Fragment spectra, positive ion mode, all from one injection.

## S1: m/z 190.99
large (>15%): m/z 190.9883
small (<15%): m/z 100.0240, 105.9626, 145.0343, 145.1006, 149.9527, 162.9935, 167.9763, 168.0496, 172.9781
Formula: undetermined. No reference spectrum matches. Retention 0.6 min.

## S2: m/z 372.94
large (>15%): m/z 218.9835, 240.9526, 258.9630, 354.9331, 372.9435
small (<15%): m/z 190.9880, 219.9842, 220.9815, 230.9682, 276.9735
Likely inorganic or metal-containing ion. Retention 0.6 min.

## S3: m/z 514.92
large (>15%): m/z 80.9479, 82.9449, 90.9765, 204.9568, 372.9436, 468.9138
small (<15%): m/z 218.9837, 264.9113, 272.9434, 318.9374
Likely inorganic or metal-containing ion. Retention 0.6 min.

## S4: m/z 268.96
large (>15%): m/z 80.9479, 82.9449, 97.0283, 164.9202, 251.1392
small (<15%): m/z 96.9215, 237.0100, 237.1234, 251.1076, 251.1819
Likely inorganic or metal-containing ion. A better scan would help confirm this. Retention 0.6 min.

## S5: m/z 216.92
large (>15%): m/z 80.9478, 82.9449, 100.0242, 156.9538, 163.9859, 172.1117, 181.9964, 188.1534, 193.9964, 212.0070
Likely inorganic or metal-containing ion. A better scan would help confirm this. Retention 0.6 min.

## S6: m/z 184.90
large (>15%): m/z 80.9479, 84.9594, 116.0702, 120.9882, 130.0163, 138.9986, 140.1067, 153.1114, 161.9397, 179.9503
Formula: undetermined. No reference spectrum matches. Retention 0.6 min.

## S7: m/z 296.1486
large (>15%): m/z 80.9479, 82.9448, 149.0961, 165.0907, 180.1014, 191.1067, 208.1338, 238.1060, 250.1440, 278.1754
By mass alone: 149.0961 C10H13O+. Formula: undetermined. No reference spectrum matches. Retention 0.7 min.

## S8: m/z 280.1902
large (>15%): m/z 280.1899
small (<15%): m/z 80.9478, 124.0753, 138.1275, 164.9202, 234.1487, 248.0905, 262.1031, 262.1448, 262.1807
By mass alone: 138.1275 C9H16N+. Formula: undetermined. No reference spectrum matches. Retention 0.7 min.

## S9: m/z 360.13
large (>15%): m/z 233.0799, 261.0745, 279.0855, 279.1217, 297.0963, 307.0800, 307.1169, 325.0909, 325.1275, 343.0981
Formula: undetermined. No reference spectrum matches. Retention 2.3 min.

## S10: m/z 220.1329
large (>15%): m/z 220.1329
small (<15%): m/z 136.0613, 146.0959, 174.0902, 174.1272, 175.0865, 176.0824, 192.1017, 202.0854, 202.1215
By mass alone: 174.1272 C12H16N+, 146.0959 C10H12N+. Formula: undetermined. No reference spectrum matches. Retention 2.3 min.

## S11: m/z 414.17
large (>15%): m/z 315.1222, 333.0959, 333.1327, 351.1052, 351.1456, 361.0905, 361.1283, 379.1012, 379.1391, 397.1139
Formula: undetermined. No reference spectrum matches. Retention 3.0 min.

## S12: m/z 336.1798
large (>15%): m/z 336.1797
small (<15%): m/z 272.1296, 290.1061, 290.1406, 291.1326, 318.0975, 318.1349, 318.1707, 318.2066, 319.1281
Formula: undetermined. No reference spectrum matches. Retention 3.1 min.

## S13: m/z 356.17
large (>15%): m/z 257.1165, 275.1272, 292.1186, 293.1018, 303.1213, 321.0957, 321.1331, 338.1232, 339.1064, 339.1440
Formula: undetermined. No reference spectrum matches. Retention 3.7 min.

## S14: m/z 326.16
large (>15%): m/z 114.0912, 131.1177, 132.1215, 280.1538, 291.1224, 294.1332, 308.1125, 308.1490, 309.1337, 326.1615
By mass alone: 131.1177 C6H15N2O+, 114.0912 C6H12NO+. Formula: undetermined. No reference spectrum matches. Retention 4.2 min.

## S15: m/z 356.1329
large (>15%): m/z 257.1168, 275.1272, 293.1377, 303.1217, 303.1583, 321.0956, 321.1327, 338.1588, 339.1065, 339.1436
Formula: undetermined. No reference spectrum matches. Retention 4.4 min.

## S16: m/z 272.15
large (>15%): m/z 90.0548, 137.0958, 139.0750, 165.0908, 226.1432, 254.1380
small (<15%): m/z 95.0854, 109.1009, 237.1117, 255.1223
By mass alone: 137.0958 C9H13O+, 109.1009 C8H13+, 90.0548 C3H8NO2+. Formula: undetermined. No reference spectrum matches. Retention 4.6 min.

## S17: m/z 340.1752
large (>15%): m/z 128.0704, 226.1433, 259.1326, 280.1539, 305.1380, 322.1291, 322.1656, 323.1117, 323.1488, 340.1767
By mass alone: 128.0704 C6H10NO2+. Formula: undetermined. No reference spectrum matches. Retention 4.7 min.

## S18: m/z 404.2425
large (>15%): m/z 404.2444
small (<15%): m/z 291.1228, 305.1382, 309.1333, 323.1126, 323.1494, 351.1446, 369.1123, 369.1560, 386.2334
Formula: undetermined. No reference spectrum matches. Retention 4.8 min.

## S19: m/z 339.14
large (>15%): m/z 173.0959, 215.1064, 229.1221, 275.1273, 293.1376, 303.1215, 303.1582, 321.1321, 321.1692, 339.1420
Probably not a sample metabolite as such: calcium adduct ion, CaC17H28O2Cl+. Retention 5.4 min.

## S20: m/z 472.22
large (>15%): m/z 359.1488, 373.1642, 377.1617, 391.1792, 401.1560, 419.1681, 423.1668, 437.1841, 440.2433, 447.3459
Formula: undetermined. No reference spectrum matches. Retention 5.6 min.

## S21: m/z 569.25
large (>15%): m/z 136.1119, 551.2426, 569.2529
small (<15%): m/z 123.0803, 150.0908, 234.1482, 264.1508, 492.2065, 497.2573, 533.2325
By mass alone: 136.1119 C9H14N+, 123.0803 C8H11O+. Formula: undetermined. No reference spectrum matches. Retention 6.9 min.

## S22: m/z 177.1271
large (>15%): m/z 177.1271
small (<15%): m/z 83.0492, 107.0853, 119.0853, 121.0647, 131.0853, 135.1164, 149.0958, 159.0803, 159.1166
By mass alone: 159.1166 C12H15+, 149.0958 C10H13O+, 131.0853 C10H11+. Formula: undetermined. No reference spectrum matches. Retention 7.8 min.

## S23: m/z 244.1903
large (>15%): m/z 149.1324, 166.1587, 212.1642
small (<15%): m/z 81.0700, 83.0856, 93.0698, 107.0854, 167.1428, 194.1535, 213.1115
By mass alone: 167.1428 C11H19O+, 166.1587 C11H20N+, 83.0856 C6H11+. Formula: undetermined. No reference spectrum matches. Retention 8.2 min.

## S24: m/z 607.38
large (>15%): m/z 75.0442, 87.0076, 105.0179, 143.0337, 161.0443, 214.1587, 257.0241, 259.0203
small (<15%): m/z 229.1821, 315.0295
By mass alone: 105.0179 C3H5O4+, 87.0076 C3H3O3+, 75.0442 C3H7O2+. Formula: undetermined. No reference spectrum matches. Retention 8.4 min.

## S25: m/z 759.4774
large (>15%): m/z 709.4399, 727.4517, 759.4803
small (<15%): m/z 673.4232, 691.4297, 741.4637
Formula: undetermined. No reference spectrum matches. Retention 9.0 min.

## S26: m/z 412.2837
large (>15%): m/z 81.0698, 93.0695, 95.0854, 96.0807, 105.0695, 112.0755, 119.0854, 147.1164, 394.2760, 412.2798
By mass alone: 119.0854 C9H11+, 112.0755 C6H10NO+, 96.0807 C6H10N+. Formula: undetermined. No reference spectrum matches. Retention 9.6 min.

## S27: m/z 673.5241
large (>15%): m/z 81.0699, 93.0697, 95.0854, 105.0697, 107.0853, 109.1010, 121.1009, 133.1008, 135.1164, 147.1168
By mass alone: 121.1009 C9H13+, 95.0854 C7H11+, 81.0699 C6H9+. Formula: undetermined. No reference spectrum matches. Retention 9.6 min.

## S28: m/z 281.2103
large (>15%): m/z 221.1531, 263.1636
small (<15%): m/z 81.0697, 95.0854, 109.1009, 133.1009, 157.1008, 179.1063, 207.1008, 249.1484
By mass alone: 109.1009 C8H13+, 95.0854 C7H11+, 81.0697 C6H9+. Formula: undetermined. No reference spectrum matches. Retention 9.8 min.

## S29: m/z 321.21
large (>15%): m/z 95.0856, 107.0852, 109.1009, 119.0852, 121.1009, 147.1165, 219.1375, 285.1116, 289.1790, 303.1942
By mass alone: 121.1009 C9H13+, 119.0852 C9H11+, 109.1009 C8H13+. Formula: undetermined. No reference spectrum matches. Retention 10.1 min.

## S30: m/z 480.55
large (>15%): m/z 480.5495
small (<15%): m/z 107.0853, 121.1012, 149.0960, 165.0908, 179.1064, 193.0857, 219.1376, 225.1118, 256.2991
By mass alone: 149.0960 C10H13O+, 121.1012 C9H13+, 107.0853 C8H11+. Formula: undetermined. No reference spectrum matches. Retention 10.6 min.

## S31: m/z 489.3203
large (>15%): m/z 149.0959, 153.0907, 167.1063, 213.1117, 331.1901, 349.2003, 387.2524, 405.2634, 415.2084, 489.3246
By mass alone: 149.0959 C10H13O+. Formula: undetermined. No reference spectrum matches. Retention 10.8 min.

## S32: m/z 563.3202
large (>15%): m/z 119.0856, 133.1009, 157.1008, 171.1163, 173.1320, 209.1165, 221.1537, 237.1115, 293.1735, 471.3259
By mass alone: 173.1320 C13H17+, 171.1163 C13H15+, 157.1008 C12H13+. Formula: undetermined. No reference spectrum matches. Retention 11.0 min.

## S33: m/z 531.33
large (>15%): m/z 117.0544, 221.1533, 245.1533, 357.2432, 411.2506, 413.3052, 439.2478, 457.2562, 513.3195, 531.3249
By mass alone: 117.0544 C5H9O3+. Formula: undetermined. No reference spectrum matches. Retention 11.0 min.

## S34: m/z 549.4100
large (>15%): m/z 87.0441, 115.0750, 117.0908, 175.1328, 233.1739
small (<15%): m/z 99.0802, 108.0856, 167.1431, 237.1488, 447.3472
By mass alone: 117.0908 C6H13O2+, 115.0750 C6H11O2+, 87.0441 C4H7O2+. Formula: undetermined. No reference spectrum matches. Retention 11.0 min.
